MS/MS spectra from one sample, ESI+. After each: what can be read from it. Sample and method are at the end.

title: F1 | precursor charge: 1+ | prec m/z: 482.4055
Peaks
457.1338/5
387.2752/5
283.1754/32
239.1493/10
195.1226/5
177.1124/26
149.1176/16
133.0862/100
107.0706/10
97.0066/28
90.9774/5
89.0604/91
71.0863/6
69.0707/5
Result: C25H56NO7+; most likely C25H52O7 as [M+NH4]+. No structure assigned. Likely class: Organooxygen compounds. Observed at 8.7 min. CE 27.5.
Ranked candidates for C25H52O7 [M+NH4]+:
CCCCCCCCCCCCCOCCOCCOCCOCCOCCOCCO (27%)
CCCCCCCCCCCC(C)OCCOCCOCCOCCOCCOCCO (in silico) (8%)
something else (65%)
Fragment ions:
m/z 283.1754 C12H27O7+ loss of C13H29N
m/z 239.1493 C10H23O6+
m/z 195.1226 C8H19O5+
m/z 149.1176 C7H17O3+
m/z 107.0706 C4H11O3+
m/z 71.0863 C5H11+
m/z 69.0707 C5H9+

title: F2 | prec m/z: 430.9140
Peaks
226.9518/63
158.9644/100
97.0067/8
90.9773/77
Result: Reads as salt cluster ion (C6H6O12Na7+). Observed at 8.7 min. CE 27.5.

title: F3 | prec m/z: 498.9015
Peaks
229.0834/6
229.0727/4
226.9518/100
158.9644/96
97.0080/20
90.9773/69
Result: Reads as salt cluster ion (C7H3O10F6Na6+). Observed at 8.7 min. CE 27.5.

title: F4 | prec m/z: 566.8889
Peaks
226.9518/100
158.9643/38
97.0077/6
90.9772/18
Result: Reads as inorganic or metal-containing ion. Observed at 8.8 min. CE 27.5.

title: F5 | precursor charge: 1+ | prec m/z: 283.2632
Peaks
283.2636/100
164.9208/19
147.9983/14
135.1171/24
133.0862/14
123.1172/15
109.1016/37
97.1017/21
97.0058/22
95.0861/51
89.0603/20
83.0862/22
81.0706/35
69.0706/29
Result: C18H35O2+; most likely C18H34O2 as [M+H]+. No structure assigned. Observed at 8.8 min. CE 27.5.
Fragment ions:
m/z 283.2636 C18H35O2+ precursor
m/z 135.1171 C10H15+ loss of C8H20O2
m/z 123.1172 C9H15+ loss of C9H20O2
m/z 109.1016 C8H13+ loss of C10H22O2
m/z 97.1017 C7H13+ loss of C11H22O2
m/z 95.0861 C7H11+ loss of C11H24O2
m/z 83.0862 C6H11+
m/z 81.0706 C6H9+
m/z 69.0706 C5H9+

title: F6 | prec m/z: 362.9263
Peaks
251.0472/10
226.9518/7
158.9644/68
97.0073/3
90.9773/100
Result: Reads as salt cluster ion (C5H5O10Na6+). Observed at 8.8 min. CE 27.5.

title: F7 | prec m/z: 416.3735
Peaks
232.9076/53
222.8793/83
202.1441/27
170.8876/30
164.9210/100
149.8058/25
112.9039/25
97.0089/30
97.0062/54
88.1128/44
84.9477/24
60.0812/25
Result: Tentative composition C24H50NO4+. Much of the strong signal is not assigned to this ion. Observed at 8.8 min. CE 27.5.

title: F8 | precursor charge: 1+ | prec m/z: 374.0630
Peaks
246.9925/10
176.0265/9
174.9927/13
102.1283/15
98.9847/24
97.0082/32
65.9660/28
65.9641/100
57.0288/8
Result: Reads as inorganic or metal-containing ion. A better scan would help confirm this. Observed at 8.8 min. CE 27.5.

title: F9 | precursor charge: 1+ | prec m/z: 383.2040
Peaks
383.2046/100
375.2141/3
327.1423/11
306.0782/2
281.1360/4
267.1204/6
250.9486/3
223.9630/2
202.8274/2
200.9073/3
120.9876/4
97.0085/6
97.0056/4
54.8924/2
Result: Likely Tributyl citrate, CCCCOC(=O)CC(O)(CC(=O)OCCCC)C(=O)OCCCC (C18H32O7, [M+Na]+). Observed at 8.8 min. CE 27.5.

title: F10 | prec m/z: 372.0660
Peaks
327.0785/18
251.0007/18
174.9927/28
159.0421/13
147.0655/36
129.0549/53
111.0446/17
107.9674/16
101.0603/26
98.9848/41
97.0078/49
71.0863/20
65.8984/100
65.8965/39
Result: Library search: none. No formula scored well. By mass alone: 147.0655 C6H11O4+, 129.0549 C6H9O3+, 111.0446 C6H7O2+, 101.0603 C5H9O2+. The spectrum may be mixed. Observed at 8.8 min. CE 27.5.

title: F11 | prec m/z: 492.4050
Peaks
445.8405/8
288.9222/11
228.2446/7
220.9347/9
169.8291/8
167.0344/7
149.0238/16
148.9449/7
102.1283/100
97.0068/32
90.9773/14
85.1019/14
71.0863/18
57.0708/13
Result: Tentative composition C30H54NO4+. Likely class: Benzene and substituted derivatives. Observed at 8.8 min. CE 27.5.
Fragment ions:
m/z 167.0344 C8H7O4+
m/z 149.0238 C8H5O3+
m/z 85.1019 C6H13+
m/z 71.0863 C5H11+
m/z 57.0708 C4H9+

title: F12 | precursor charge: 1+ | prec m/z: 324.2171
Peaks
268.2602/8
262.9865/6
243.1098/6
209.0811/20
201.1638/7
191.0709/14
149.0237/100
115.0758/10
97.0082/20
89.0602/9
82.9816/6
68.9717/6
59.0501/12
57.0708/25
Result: C18H30NO4+; most likely C18H26O4 as [M+NH4]+. No structure assigned. Likely class: Benzene and substituted derivatives. Observed at 8.8 min. CE 27.5.
Ranked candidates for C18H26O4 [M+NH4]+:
2-O-heptyl 1-O-propyl benzene-1,2-dicarboxylate, CCCCCCCOC(=O)c1ccccc1C(=O)OCCC (16%)
CCCOC(=O)c1ccccc1C(=O)OC(C(C)C)C(C)C (6%)
4-O-heptyl 1-O-propyl benzene-1,4-dicarboxylate, CCCCCCCOC(=O)c1ccc(C(=O)OCCC)cc1 (5%)
3-O-heptyl 1-O-propyl benzene-1,3-dicarboxylate, CCCCCCCOC(=O)c1cccc(C(=O)OCCC)c1 (3%)
something else (70%)
Fragment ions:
m/z 209.0811 C11H13O4+ loss of C7H17N
m/z 201.1638 C15H21+ loss of C3H9NO4
m/z 149.0237 C8H5O3+ loss of C10H25NO
m/z 115.0758 C6H11O2+
m/z 59.0501 C3H7O+
m/z 57.0708 C4H9+

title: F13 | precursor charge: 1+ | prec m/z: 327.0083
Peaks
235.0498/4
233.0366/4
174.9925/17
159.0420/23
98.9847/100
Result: Tentative composition C9H19Cl3O4P+. Observed at 8.8 min. CE 27.5.

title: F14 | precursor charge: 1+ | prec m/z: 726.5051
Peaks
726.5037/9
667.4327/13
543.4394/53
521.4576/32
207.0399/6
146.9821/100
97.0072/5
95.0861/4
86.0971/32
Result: Probably PC 30:1, C38H74NO8P, as [M+Na]+. Observed at 8.8 min. CE 27.5.
Fragment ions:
m/z 726.5037 C38H74NNaO8P+ precursor
m/z 667.4327 C35H65NaO8P+ loss of C3H9N
m/z 543.4394 C33H60NaO4+ loss of C5H14NO4P
m/z 521.4576 C33H61O4+
m/z 207.0399 C5H13NaO5P+
m/z 146.9821 C2H5NaO4P+
m/z 86.0971 C5H12N+

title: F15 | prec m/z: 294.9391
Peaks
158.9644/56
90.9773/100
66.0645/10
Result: Reads as inorganic or metal-containing ion. Observed at 8.8 min. CE 27.5.

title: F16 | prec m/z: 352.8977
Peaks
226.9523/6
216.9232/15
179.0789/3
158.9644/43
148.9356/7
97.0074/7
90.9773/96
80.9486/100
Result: Reads as inorganic or metal-containing ion. Observed at 8.8 min. CE 27.5.

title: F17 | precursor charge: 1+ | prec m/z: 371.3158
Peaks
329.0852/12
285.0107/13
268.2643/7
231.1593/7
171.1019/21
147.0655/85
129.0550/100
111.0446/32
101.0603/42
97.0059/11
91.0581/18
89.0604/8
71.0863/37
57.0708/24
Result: Tentatively Di(2-ethylhexyl) adipate, CCCCC(CC)COC(=O)CCCCC(=O)OCC(CC)CCCC (C22H42O4, [M+H]+). Observed at 8.8 min. CE 27.5.
Ranked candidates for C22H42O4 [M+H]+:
Di(2-ethylhexyl) adipate, CCCCC(CC)COC(=O)CCCCC(=O)OCC(CC)CCCC (66%)
Dioctyl adipate, CCCCCCCCOC(=O)CCCCC(=O)OCCCCCCCC (8%)
something else (26%)
Fragment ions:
m/z 231.1593 C12H23O4+ loss of C10H20
m/z 171.1019 C9H15O3+
m/z 147.0655 C6H11O4+
m/z 129.0550 C6H9O3+
m/z 111.0446 C6H7O2+
m/z 101.0603 C5H9O2+
m/z 71.0863 C5H11+
m/z 57.0708 C4H9+

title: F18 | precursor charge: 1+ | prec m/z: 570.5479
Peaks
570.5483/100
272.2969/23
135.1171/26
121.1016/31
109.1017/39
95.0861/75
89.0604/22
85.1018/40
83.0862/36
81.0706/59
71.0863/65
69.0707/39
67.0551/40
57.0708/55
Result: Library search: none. No formula scored well. By mass alone: 135.1171 C10H15+, 121.1016 C9H13+, 109.1017 C8H13+, 95.0861 C7H11+, 89.0604 C4H9O2+, 85.1018 C6H13+, 83.0862 C6H11+. Possible markers: 89.0604 (polyethylene glycol unit). Observed at 8.9 min. CE 27.5.

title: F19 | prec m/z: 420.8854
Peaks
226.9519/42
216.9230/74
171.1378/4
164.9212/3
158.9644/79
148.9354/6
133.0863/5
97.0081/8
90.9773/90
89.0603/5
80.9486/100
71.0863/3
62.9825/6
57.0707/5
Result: Reads as inorganic or metal-containing ion. Observed at 8.9 min. CE 27.5.

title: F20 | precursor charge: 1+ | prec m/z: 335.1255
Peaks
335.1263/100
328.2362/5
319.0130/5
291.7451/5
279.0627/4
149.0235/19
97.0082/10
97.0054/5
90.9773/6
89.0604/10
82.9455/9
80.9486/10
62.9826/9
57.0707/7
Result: Ion formula C19H20NaO4+; adduct and structure open. This ion alone may not settle the call. Observed at 8.9 min. CE 27.5.

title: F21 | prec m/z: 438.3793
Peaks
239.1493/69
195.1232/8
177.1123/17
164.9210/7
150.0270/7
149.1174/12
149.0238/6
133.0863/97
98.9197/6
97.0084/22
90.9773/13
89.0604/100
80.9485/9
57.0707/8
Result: C23H52NO6+; most likely C23H48O6 as [M+NH4]+. No structure assigned. Likely class: Organooxygen compounds. Observed at 8.9 min. CE 27.5.
Ranked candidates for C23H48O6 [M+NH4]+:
2-[2-[2-[2-(2-tridecoxyethoxy)ethoxy]ethoxy]ethoxy]ethanol, CCCCCCCCCCCCCOCCOCCOCCOCCOCCO (30%)
CCCCCCCCCCCC(C)OCCOCCOCCOCCOCCO (in silico) (7%)
something else (63%)
Fragment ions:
m/z 239.1493 C10H23O6+ loss of C13H29N
m/z 195.1232 C8H19O5+
m/z 149.1174 C7H17O3+
m/z 57.0707 C4H9+

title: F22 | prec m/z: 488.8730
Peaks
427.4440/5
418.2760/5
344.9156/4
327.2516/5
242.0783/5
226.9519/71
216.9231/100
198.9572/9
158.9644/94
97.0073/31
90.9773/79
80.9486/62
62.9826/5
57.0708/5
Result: Reads as inorganic or metal-containing ion. Observed at 8.9 min. CE 27.5.

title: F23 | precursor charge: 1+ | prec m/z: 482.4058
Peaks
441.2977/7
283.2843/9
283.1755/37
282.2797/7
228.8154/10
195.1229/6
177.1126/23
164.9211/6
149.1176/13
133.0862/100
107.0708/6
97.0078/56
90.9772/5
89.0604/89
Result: C25H56NO7+; most likely C25H52O7 as [M+NH4]+. No structure assigned. Likely class: Organooxygen compounds. Observed at 8.9 min. CE 27.5.
Ranked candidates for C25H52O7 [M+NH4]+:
CCCCCCCCCCCCCOCCOCCOCCOCCOCCOCCO (27%)
CCCCCCCCCCCC(C)OCCOCCOCCOCCOCCOCCO (in silico) (8%)
something else (65%)
Fragment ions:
m/z 283.1755 C12H27O7+ loss of C13H29N
m/z 195.1229 C8H19O5+
m/z 149.1176 C7H17O3+
m/z 107.0708 C4H11O3+

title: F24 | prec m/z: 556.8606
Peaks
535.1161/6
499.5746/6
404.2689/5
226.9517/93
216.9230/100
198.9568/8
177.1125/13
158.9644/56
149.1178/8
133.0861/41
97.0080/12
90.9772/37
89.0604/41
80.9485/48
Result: Reads as inorganic or metal-containing ion. Observed at 8.9 min. CE 27.5.

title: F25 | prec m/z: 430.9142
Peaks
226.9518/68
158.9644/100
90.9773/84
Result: Reads as salt cluster ion (C6H6O12Na7+). Observed at 8.9 min. CE 27.5.

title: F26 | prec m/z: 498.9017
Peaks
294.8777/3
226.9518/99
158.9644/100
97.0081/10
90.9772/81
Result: Reads as salt cluster ion (C7H3O10F6Na6+). Observed at 8.9 min. CE 27.5.

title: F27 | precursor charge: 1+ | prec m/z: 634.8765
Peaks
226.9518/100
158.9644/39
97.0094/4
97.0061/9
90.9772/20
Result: Reads as inorganic or metal-containing ion. Observed at 8.9 min. CE 27.5.

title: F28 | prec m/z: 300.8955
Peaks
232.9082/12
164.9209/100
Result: Reads as inorganic or metal-containing ion. The spectrum may be mixed. Observed at 8.9 min. CE 27.5.

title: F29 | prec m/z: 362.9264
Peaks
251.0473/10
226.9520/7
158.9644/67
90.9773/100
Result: Reads as salt cluster ion (C5H5O10Na6+). Observed at 9.0 min. CE 27.5.

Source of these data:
Source: Homo sapiens
Acquired on: Thermo Q Exactive Orbitrap
Preparation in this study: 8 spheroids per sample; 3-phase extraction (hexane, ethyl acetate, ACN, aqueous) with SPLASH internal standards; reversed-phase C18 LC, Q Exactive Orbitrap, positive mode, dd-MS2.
This injection: treatment: adipogenic differentiation cocktail; extract: ACN phase; material: Adipocyte spheroids; strain: TERT-hWA; time: day 12; method: ACN phase; reversed phase C18; positive mode
Study: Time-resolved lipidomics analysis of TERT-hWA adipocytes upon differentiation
